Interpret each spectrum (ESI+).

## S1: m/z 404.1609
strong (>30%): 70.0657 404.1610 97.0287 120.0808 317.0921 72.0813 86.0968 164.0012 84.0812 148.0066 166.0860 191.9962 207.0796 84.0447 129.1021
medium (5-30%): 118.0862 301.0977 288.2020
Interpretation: Low-mass fragments fit 120.0808 C8H10N+, 118.0862 C5H12NO2+, 86.0968 C5H12N+, 84.0812 C5H10N+, 84.0447 C4H6NO+, 72.0813 C4H10N+, 70.0657 C4H8N+. Possible markers: 120.0808 (phenylalanine immonium), 86.0968 (leucine or isoleucine immonium), 84.0812 (lysine or pipecolate immonium). tR 38 s.

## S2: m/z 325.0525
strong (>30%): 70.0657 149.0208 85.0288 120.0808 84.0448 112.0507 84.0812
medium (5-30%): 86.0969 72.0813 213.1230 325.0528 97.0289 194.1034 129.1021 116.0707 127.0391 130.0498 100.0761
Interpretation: Mass differences fit C6H8O6 to 149.0208. Low-mass fragments fit 130.0498 C5H8NO3+, 120.0808 C8H10N+, 116.0707 C5H10NO2+, 100.0761 C5H10NO+, 97.0289 C5H5O2+, 86.0969 C5H12N+, 85.0288 C4H5O2+, 84.0812 C5H10N+, 84.0448 C4H6NO+, 72.0813 C4H10N+, 70.0657 C4H8N+. Possible markers: 120.0808 (phenylalanine immonium), 86.0969 (leucine or isoleucine immonium), 84.0812 (lysine or pipecolate immonium). Formula candidates: C10H17N2O6S2+ (91% of fragment height). tR 39 s.

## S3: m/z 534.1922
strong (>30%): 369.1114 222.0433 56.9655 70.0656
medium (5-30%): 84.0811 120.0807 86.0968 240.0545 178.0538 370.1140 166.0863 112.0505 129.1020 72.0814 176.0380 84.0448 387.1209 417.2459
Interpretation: Low-mass fragments fit 120.0807 C8H10N+, 112.0505 C4H6N3O+, 86.0968 C5H12N+, 84.0811 C5H10N+, 84.0448 C4H6NO+, 72.0814 C4H10N+, 70.0656 C4H8N+. Possible markers: 120.0807 (phenylalanine immonium), 84.0811 (lysine or pipecolate immonium), 70.0656 (proline immonium). tR 40 s.

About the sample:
Species: Mus musculus
MS platform: Q Exactive Plus
Strain: C3H/HeJ
Time: 17 days after infection
Health: acute Chagas disease
Method: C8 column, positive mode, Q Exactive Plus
Material: liver
Treatment: infected, vehicle (water)
Project: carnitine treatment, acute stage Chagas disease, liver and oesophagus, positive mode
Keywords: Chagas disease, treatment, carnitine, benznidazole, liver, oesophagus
